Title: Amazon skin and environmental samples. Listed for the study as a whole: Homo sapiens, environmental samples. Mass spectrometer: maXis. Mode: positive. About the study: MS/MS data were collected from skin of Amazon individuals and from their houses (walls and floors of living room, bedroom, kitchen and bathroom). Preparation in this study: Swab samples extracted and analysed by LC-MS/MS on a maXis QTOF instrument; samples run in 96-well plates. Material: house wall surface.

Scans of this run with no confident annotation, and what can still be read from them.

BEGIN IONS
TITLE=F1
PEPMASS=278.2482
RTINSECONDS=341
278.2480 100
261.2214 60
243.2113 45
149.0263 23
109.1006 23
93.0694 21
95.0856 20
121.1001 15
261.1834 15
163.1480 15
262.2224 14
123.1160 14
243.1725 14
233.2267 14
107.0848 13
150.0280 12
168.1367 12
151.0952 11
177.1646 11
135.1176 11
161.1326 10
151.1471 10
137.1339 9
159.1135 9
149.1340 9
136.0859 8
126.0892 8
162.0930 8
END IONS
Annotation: A weak lead: FA 18:3 amide, C18H31NO, [M+H]+.

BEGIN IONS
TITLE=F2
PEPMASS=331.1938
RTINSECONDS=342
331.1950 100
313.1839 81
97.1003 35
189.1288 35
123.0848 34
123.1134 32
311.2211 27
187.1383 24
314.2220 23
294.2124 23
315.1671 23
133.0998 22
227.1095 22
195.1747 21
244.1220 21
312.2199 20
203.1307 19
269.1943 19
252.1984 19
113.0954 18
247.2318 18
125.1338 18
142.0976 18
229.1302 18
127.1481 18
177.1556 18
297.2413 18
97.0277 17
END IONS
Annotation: Neutral losses: H2O to 313.1839. Small ions: 127.1481 C9H19+, 97.1003 C7H13+.

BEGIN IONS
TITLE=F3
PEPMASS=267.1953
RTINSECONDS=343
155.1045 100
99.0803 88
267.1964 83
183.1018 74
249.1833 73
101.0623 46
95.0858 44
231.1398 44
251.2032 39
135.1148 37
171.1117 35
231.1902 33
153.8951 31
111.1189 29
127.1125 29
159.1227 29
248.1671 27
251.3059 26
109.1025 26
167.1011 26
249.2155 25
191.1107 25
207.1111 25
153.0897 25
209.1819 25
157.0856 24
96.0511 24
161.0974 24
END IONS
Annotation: Tentative composition C16H27O3+. Much of the strong signal is not assigned to this ion.

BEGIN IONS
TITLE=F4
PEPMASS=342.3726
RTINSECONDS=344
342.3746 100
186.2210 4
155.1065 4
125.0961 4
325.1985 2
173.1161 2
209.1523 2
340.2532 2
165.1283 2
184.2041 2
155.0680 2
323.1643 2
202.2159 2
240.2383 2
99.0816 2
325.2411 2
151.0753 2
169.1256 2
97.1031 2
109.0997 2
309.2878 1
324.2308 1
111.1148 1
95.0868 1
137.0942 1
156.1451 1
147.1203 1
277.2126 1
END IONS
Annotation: Unknown.

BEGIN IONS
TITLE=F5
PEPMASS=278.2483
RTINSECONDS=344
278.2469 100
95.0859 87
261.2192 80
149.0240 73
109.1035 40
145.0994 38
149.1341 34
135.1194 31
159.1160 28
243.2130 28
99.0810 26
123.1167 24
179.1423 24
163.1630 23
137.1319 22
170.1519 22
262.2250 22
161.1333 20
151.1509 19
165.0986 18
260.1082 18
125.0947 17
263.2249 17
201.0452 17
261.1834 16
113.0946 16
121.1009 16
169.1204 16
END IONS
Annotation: A weak lead: FA 18:3 amide, C18H31NO, [M+H]+.

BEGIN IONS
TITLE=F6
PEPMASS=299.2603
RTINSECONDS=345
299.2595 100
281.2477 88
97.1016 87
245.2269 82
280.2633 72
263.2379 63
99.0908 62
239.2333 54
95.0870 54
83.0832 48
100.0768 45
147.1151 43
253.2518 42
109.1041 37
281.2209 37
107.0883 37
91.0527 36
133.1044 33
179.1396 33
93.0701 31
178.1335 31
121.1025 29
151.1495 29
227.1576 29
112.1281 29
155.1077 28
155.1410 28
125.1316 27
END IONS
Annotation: Tentative composition C18H35O3+. Much of the strong signal is not assigned to this ion.

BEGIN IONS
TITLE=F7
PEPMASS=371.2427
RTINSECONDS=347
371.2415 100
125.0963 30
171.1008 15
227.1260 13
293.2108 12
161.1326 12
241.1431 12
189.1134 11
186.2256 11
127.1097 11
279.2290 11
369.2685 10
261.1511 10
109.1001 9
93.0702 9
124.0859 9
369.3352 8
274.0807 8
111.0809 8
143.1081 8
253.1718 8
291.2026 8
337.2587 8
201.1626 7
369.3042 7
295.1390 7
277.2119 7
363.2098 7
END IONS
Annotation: Tentative composition C20H35O6+. A better scan would help confirm this.

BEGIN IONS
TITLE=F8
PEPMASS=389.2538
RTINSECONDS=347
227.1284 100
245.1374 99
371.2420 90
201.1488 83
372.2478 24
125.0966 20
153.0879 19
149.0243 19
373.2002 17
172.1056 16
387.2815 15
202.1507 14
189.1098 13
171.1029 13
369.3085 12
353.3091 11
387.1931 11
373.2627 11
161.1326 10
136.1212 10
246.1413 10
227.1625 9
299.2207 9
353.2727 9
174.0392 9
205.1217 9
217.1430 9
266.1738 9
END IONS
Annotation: Tentative composition C20H37O7+.
Peak assignments: 371.2420 = C20H35O6+ (loss of H2O) | 299.2207 = C17H31O4+ (loss of C3H6O3) | 245.1374 = C12H21O5+ | 227.1284 = C12H19O4+ | 217.1430 = C11H21O4+ | 205.1217 = C13H17O2+ | 201.1488 = C11H21O3+ | 161.1326 = C12H17+ | 149.0243 = C8H5O3+ | 125.0966 = C8H13O+
Structure candidates for C20H36O7 [M+H]+, most likely first: 0.13 CCCCOC(=O)C(C)CC(C)(CC)C(=O)OCC(O)COC(=O)CCC | 0.04 Scleroketide B, CCCCCCCC(=O)OC1C(C)OC(C)(C(O)C(C)C(=O)O)C(O)C1C | 0.83 other

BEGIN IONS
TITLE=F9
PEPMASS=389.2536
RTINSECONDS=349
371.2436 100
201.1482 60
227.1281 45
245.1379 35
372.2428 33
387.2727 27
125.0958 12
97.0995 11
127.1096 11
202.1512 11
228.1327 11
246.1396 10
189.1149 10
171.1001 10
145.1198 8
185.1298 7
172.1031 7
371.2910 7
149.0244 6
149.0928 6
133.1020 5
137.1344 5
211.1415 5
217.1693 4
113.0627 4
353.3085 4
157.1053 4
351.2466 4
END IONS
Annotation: Tentative composition C20H37O7+. A better scan would help confirm this.
Peak assignments: 371.2436 = C20H35O6+ (loss of H2O) | 245.1379 = C12H21O5+ | 227.1281 = C12H19O4+ | 201.1482 = C11H21O3+ | 149.0244 = C8H5O3+ | 133.1020 = C10H13+ | 125.0958 = C8H13O+
Structure candidates for C20H36O7 [M+H]+, most likely first: 0.21 Scleroketide B, CCCCCCCC(=O)OC1C(C)OC(C)(C(O)C(C)C(=O)O)C(O)C1C | 0.07 CCCCOC(=O)C(C)CC(C)(CC)C(=O)OCC(O)COC(=O)CCC | 0.03 CCCCC(O)C=CCOC1C(C)OC(=O)C(C)C(O)C(C)(O)C(O)C1C | 0.69 other

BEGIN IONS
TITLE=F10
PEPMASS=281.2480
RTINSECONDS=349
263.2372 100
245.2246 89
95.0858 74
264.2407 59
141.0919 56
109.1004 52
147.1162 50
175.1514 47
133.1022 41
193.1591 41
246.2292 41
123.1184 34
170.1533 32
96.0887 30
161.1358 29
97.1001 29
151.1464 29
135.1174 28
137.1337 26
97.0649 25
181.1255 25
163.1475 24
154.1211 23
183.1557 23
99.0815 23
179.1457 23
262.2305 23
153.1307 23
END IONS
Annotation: Composition C18H33O2+; not identified further.

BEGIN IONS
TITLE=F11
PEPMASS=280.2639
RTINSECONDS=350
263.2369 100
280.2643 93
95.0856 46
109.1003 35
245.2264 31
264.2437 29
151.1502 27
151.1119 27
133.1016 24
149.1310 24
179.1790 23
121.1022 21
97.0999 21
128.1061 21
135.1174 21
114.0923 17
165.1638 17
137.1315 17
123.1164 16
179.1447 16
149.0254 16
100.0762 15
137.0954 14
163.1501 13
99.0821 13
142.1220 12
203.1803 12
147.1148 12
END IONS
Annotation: A weak lead: FA 18:2 amide, C18H33NO, [M+H]+.
Peak assignments: 280.2643 = C18H34NO+ (precursor) | 263.2369 = C18H31O+ (loss of NH3) | 245.2264 = C18H29+ (loss of H2O + NH3) | 203.1803 = C15H23+ (loss of C3H11NO) | 179.1790 = C13H23+ | 165.1638 = C12H21+ | 151.1119 = C10H15O+ | 142.1220 = C8H16NO+ | 137.1315 = C10H17+ | 137.0954 = C9H13O+ | 135.1174 = C10H15+ | 133.1016 = C10H13+ | 128.1061 = C7H14NO+ | 123.1164 = C9H15+ | 121.1022 = C9H13+ | 114.0923 = C6H12NO+ | 109.1003 = C8H13+ | 100.0762 = C5H10NO+ | 95.0856 = C7H11+

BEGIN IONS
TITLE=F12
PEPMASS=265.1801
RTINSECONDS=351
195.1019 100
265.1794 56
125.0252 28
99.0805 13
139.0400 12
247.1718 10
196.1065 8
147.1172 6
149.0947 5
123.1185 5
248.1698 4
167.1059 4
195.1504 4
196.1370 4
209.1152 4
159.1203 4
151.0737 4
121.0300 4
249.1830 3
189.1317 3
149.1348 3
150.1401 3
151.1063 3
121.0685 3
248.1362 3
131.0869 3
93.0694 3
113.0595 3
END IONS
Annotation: Likely formula C16H24O3 ([M+H]+, ion C16H25O3+). A better scan would help confirm this.
Peak assignments: 265.1794 = C16H25O3+ (precursor) | 195.1019 = C11H15O3+ (loss of C5H10) | 167.1059 = C10H15O2+ (loss of C6H10O) | 147.1172 = C11H15+ | 139.0400 = C7H7O3+ | 99.0805 = C6H11O+

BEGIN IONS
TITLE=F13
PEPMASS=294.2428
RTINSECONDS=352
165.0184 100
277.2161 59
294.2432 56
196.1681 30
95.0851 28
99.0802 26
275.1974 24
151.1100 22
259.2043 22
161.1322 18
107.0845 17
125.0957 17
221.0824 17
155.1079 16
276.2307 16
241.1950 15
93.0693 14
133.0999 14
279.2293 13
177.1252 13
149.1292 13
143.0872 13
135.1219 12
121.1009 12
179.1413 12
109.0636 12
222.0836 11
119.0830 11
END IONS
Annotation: Composition C18H32NO2+; not identified further.

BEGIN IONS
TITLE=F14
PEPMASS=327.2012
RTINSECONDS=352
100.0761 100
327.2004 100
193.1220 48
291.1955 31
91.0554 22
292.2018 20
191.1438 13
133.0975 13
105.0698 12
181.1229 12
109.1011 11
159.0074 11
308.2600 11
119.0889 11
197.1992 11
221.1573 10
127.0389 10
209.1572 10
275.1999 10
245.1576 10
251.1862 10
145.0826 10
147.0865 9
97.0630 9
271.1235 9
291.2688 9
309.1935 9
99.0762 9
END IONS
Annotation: Tentative composition C18H31O3S+. A better scan would help confirm this.
Peak assignments: 327.2004 = C18H31O3S+ (precursor) | 292.2018 = C18H28O3+• | 291.1955 = C18H27O3+ (loss of H4S) | 275.1999 = C18H27O2+ (loss of H4OS) | 245.1576 = C13H25O2S+ (loss of C5H6O) | 221.1573 = C11H25O2S+ | 193.1220 = C12H17O2+ | 191.1438 = C13H19O+ | 181.1229 = C11H17O2+ | 127.0389 = C6H7O3+ | 119.0889 = C6H15S+ | 109.1011 = C8H13+ | 105.0698 = C8H9+

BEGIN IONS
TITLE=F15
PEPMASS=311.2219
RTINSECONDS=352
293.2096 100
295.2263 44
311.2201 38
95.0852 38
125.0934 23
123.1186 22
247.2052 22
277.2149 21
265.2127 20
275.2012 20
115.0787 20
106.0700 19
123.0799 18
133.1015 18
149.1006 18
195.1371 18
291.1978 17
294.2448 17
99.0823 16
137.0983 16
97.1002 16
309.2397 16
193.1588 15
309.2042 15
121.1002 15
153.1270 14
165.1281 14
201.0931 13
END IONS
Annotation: Composition C18H31O4+; not identified further.

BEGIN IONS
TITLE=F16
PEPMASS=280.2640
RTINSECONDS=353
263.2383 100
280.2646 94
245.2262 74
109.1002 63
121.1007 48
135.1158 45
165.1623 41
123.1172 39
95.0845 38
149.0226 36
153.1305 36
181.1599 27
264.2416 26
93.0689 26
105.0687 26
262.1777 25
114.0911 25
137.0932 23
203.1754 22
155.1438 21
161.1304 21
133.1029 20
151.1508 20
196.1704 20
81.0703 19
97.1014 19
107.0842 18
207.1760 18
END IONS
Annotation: A weak lead: FA 18:2 amide, C18H33NO, [M+H]+.
Peak assignments: 280.2646 = C18H34NO+ (precursor) | 263.2383 = C18H31O+ (loss of NH3) | 245.2262 = C18H29+ (loss of H2O + NH3) | 196.1704 = C12H22NO+ (loss of C6H12) | 181.1599 = C12H21O+ (loss of C6H13N) | 155.1438 = C10H19O+ | 135.1158 = C10H15+ | 123.1172 = C9H15+ | 121.1007 = C9H13+ | 114.0911 = C6H12NO+ | 109.1002 = C8H13+ | 97.1014 = C7H13+ | 95.0845 = C7H11+ | 93.0689 = C7H9+ | 81.0703 = C6H9+

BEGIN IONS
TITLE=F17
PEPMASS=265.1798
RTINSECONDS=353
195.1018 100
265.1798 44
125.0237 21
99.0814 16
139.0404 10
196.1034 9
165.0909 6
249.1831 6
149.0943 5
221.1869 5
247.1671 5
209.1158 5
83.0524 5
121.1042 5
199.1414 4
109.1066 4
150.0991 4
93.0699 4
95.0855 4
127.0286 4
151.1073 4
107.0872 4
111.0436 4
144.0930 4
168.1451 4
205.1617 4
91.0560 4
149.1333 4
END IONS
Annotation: Likely formula C16H24O3 ([M+H]+, ion C16H25O3+).
Peak assignments: 265.1798 = C16H25O3+ (precursor) | 195.1018 = C11H15O3+ (loss of C5H10) | 165.0909 = C10H13O2+ | 125.0237 = C6H5O3+ | 99.0814 = C6H11O+

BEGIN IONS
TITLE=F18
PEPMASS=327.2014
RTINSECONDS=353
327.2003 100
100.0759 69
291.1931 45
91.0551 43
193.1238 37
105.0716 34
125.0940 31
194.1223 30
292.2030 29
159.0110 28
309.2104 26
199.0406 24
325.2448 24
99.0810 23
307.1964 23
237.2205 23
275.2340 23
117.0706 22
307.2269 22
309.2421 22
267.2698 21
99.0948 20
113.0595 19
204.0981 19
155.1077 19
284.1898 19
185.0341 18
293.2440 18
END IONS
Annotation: Tentative composition C18H31O3S+. A better scan would help confirm this.

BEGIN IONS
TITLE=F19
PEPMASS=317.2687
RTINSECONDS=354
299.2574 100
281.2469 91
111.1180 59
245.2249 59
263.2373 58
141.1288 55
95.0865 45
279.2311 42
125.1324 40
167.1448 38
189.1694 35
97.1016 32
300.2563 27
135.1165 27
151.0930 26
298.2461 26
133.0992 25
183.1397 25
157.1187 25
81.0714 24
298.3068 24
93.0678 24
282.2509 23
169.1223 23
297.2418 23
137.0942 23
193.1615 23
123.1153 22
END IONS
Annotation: Composition C18H37O4+; not identified further.
